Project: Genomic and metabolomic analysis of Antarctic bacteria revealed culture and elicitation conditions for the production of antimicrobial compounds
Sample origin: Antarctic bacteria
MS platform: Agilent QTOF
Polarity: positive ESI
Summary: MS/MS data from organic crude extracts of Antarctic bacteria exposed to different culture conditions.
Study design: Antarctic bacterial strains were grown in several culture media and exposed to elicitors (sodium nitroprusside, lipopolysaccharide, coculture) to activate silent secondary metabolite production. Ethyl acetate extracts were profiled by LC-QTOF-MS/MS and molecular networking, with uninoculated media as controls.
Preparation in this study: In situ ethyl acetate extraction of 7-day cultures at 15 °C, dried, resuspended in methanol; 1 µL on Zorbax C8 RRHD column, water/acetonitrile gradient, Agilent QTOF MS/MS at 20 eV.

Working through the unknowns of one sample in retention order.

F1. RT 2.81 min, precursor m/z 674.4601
83.0482:8[C5H7O+] 107.0486:7[C7H7O+ hydroxybenzyl] 149.0602:7[C9H9O2+] 163.1122:18[C11H15O+] 164.1118:8 219.1746:12[C15H23O+ from *Cc1cc(C(C)(C)C)c(O)c(C(C)(C)C)c1] 267.1216:100[C14H19O5+] 268.1244:18 323.1848:94[C18H27O5+] 324.1863:22 415.1727:20 416.1746:12 471.2319:13 527.3027:10
[M+NH4]+ of C39H60O8, probably CC(C)(C)c1cc(CCC(=O)OCC(CO)(CO)COC(=O)CCc2cc(C(C)(C)C)c(O)c(C(C)(C)C)c2)cc(C(C)(C)C)c1O. Likely class: Benzene and substituted derivatives. Estimated probability 0.74.
Structure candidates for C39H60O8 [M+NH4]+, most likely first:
  74% CC(C)(C)c1cc(CCC(=O)OCC(CO)(CO)COC(=O)CCc2cc(C(C)(C)C)c(O)c(C(C)(C)C)c2)cc(C(C)(C)C)c1O
  26% something else

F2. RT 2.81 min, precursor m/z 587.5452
59.0597:100[C2H7N2+] 60.0624:4 67.0512:4 107.0808:3 123.0822:5 137.0923:3 150.0557:3 163.1140:6 169.0550:3 176.1114:3 311.2889:9 421.0339:3 483.5884:4 587.5485:40[precursor]
Best ion formula, uncertain: C36H72N2NaO2+. Another ion of the same compound would help confirm this. Estimated probability 0.52.

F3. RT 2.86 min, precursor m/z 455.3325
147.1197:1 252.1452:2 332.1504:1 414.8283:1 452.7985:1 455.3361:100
Best ion formula, uncertain: C24H48NaO6+. This scan alone may not settle the call.

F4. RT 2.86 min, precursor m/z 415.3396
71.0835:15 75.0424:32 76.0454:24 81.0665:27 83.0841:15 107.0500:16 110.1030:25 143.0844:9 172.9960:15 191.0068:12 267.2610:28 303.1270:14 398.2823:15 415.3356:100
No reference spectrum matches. No formula scored well. By mass alone: 83.0841 C6H11+, 75.0424 C3H7O2+.

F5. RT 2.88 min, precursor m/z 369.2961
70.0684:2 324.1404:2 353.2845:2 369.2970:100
Likely siloxane background ion. This scan alone may not settle the call. Estimated probability 0.91.

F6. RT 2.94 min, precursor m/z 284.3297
57.0702:40[C4H9+] 58.0650:12[C3H8N+] 60.0810:100[C3H10N+] 61.0825:8 62.0900:8 69.0309:10 71.0841:3 72.0892:11 103.0550:3 139.1436:3 228.0945:4 243.1451:5 270.7425:5
[M]+ of C19H42N; probably cetrimonium, CCCCCCCCCCCCCCCC[N+](C)(C)C or a near isomer. Likely class: Organonitrogen compounds. Estimated probability 0.76.
Structure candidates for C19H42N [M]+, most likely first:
  76% cetrimonium, CCCCCCCCCCCCCCCC[N+](C)(C)C
  24% something else

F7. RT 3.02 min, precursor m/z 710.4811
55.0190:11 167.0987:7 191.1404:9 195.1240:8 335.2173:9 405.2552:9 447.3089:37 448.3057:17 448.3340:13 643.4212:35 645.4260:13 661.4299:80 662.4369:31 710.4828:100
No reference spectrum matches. No formula scored well. By mass alone: 55.0190 C3H3O+.

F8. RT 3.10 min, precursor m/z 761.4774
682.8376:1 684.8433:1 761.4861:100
Best ion formula, uncertain: C41H70NaO11+. Another ion of the same compound would help confirm this.

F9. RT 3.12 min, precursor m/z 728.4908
225.1517:8 252.1718:9 321.2015:9 341.3320:12 353.2317:10[C20H33O5+] 456.3092:8 466.3343:9[C23H48NO8+] 643.4186:12[C38H59O8+ (CH11NO3 lost)] 644.4204:9 661.4359:40 662.4296:30[C37H60NO9+ (C2H10O2 lost)] 679.4603:11 680.4510:16 728.4897:100[precursor]
Best ion formula, uncertain: C39H70NO11+. Estimated probability 0.57.

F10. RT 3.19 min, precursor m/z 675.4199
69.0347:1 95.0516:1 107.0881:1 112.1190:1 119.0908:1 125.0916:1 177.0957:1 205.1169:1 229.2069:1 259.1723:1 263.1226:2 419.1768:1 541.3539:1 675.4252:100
Best ion formula, uncertain: C40H60NaO7+. This scan alone may not settle the call.

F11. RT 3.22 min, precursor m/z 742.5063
153.0930:1 175.1083:1 205.1199:1[C13H17O2+] 461.3267:1[C28H45O5+] 639.4341:1 657.4351:1[C39H61O8+ (CH11NO3 lost)] 658.4372:1 675.4452:2[C39H63O9+ (CH9NO2 lost)] 693.4571:1[C39H65O10+ (CH7NO lost)] 742.5141:100[precursor]
Best ion formula, uncertain: C40H72NO11+. Estimated probability 0.74.

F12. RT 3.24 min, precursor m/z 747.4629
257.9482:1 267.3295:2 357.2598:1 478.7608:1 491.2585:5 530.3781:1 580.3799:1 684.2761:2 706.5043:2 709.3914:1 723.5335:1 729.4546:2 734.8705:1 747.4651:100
Best ion formula, uncertain: C40H68NaO11+. This scan alone may not settle the call.

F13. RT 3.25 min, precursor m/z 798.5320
107.0824:13 125.0940:19 373.2397:9 449.2738:13[C22H41O9+] 463.3084:9[C27H43O6+] 489.3175:13[C29H45O6+] 503.3275:11 653.4406:11 671.4490:30[C40H63O8+] 672.4410:14 731.4678:50[C42H67O10+ (CH9NO2 lost)] 732.4705:22 733.4591:13 798.5294:100[precursor]
Composition C43H76NO12+; not identified further. This scan alone may not settle the call. Estimated probability 0.91.

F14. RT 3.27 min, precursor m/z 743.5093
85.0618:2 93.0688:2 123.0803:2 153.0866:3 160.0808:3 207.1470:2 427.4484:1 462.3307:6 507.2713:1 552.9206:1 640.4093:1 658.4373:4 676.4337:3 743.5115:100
Best ion formula, uncertain: C40H72NO11+. What was isolated is the M+1 isotope of that ion. Estimated probability 0.74.

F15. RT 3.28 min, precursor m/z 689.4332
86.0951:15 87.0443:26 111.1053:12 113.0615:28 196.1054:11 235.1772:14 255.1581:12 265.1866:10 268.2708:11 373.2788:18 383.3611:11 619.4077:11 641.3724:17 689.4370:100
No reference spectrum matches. No formula scored well. By mass alone: 87.0443 C4H7O2+, 86.0951 C5H12N+. Often a marker: 86.0951 (leucine or isoleucine immonium); isomers are possible.

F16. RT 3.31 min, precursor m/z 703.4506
135.0810:1[C9H11O+] 569.3807:1 703.4575:100[precursor]
C42H64NaO7+; most likely C42H64O7 as [M+Na]+. No structure assigned. This scan alone may not settle the call. Estimated probability 0.78.
Structure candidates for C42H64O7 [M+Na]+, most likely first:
  35% CCCCCCCCCCCCCCCCCC(=O)OCC(O)C1OC(c2ccc(C)c(C)c2)OC2COC(c3ccc(C)c(C)c3)OC21
  65% something else

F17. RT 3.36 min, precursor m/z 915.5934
57.0346:16[C3H5O+] 163.0780:6 477.3207:7[C28H45O6+] 550.9498:6 630.4299:6 630.4734:5 632.3253:5 633.3304:14 634.3050:11 730.5563:6 732.5043:6 753.5320:4 845.5992:5 915.5995:100[precursor]
Tentatively the lipid PI 40:4 (C49H87O13P, [M+H]+). Estimated probability 0.58.

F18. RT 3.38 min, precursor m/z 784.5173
57.0314:5 81.0676:6 107.0846:4[C8H11+] 379.2351:4 391.2427:5 449.2806:6 503.3321:5[C30H47O6+] 639.4210:5[C39H59O7+] 657.4335:7[C39H61O8+] 658.4346:4 699.4434:5[C41H63O9+ (CH11NO3 lost)] 717.4516:13[C41H65O10+ (CH9NO2 lost)] 718.4609:11 784.5187:100[precursor]
Best ion formula, uncertain: C42H74NO12+. This scan alone may not settle the call. Estimated probability 0.80.

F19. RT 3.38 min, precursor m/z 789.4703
505.1628:4[C23H30NaO11+] 560.6444:2 618.3514:3 623.4213:2[C37H60NaO6+] 711.4579:3 785.3093:3 787.3806:2 789.4756:100[precursor]
C42H70NaO12+; most likely C42H70O12 as [M+Na]+. No structure assigned. This scan alone may not settle the call. Estimated probability 0.83.
Structure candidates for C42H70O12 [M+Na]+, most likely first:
  10% COC1CC(CC2CCC(C)C(C(C)C(=O)O)O2)OC2(OC(C)(C3CCC(C)(C4OC(C5OC(O)(COC(C)=O)C(C)CC5C)CC4C)O3)CC2C)C1C
  4% COC1CC(C)OC(CCC(C)C(O)C(C)C2OC(=O)C=CC(C)=CC(O)C(OC)CC3C=CCC(CC(OC)C4(CO4)C(OC)CC(OC)C2C)O3)C1
  3% COC1CC(CC(O)CCC(C)C=C(C)C(=O)O)OC2(OC(C)(C3CCC(C)(C4OC(C5OC(O)(COC(C)=O)C(C)CC5C)CC4C)O3)CC2C)C1C (in silico)
  83% something else

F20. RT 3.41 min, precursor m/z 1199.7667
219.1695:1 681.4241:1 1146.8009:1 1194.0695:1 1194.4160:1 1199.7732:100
Best ion formula, uncertain: C73H108NaO12+. This scan alone may not settle the call.

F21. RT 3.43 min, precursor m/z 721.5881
59.0476:11[C3H7O+] 59.0609:37 87.0425:63[C4H7O2+] 101.0599:78[C5H9O2+] 102.0637:17 149.0442:22 156.9465:19 285.2759:15[C18H37O2+] 354.3291:38 397.2760:9 398.2702:17 479.3799:17 511.2683:17 721.5981:100[precursor]
[M+H]+ of C51H76O2; a weak lead is CC(=CCCC(C)=CCCC(C)CCCC(C)CCCC(C)=CCC1=C(C)C(=O)c2ccccc2C1=O)CCC=C(C)CCC1C(C)=CCCC1(C)C or something close to it. This scan alone may not settle the call. Estimated probability 0.60.
Structure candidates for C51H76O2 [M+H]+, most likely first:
  60% CC(=CCCC(C)=CCCC(C)CCCC(C)CCCC(C)=CCC1=C(C)C(=O)c2ccccc2C1=O)CCC=C(C)CCC1C(C)=CCCC1(C)C
  40% something else

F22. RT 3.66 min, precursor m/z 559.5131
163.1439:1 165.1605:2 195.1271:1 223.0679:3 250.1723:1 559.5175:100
Composition C34H68N2NaO2+; not identified further. Another ion of the same compound would help confirm this.

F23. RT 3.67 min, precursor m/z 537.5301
61.0756:11[C2H9N2+] 157.1162:3 254.2430:5 280.9420:2 281.2927:62[C18H37N2+] 282.1842:4 282.2838:64 283.2772:17 283.3234:3 299.3069:100[C18H39N2O+] 300.3078:24 310.3152:6 537.5374:42[precursor]
C34H69N2O2+; most likely C34H68N2O2 as [M+H]+. No structure assigned. This scan alone may not settle the call. Estimated probability 0.92.
Structure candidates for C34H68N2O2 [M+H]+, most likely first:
  45% N-[2-(hexadecanoylamino)ethyl]hexadecanamide, CCCCCCCCCCCCCCCC(=O)NCCNC(=O)CCCCCCCCCCCCCCC
  55% something else

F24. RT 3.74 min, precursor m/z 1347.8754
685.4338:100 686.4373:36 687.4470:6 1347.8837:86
Composition C84H126NaO8P2+; not identified further. Another ion of the same compound would help confirm this. Much of the strong signal is not assigned to this ion.

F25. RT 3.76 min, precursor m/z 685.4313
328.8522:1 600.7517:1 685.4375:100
Composition C42H63NaO4P+; not identified further. Another ion of the same compound would help confirm this.

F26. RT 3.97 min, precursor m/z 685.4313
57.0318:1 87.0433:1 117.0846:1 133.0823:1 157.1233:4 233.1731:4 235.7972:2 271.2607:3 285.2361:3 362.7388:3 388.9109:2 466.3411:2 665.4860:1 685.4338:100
Best ion formula, uncertain: C42H63NaO4P+. Another ion of the same compound would help confirm this.

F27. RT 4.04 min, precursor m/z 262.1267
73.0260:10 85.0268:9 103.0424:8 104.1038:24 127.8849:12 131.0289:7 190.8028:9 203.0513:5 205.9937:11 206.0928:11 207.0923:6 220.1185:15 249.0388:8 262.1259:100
Best ion formula, uncertain: C11H20NO6+. This scan alone may not settle the call.

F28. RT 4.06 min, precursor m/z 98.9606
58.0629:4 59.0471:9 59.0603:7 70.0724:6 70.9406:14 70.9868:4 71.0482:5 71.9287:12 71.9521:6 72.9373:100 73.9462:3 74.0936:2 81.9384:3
Likely inorganic or metal-containing ion. Estimated probability 0.80.

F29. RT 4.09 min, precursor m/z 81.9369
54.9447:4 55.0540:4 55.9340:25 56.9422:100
Likely inorganic or metal-containing ion. Estimated probability 0.80.

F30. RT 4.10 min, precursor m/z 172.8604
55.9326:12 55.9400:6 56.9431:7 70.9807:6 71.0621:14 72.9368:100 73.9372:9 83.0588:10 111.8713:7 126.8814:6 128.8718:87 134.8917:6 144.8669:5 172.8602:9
Likely inorganic or metal-containing ion. Estimated probability 0.80.

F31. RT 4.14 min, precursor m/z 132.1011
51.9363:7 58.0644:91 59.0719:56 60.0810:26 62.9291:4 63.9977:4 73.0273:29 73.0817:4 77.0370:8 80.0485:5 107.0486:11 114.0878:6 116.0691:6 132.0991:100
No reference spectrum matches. Tentative formulas, best first: C6H14NO2+, score 0.88. Under C6H14NO2+: peaks explained: 116.0691 C5H10NO2+, 80.0485 C5H6N+, 73.0273 C3H5O2+, 60.0810 C3H10N+, 58.0644 C3H8N+. Neutral losses: C3H9N to 73.0273.
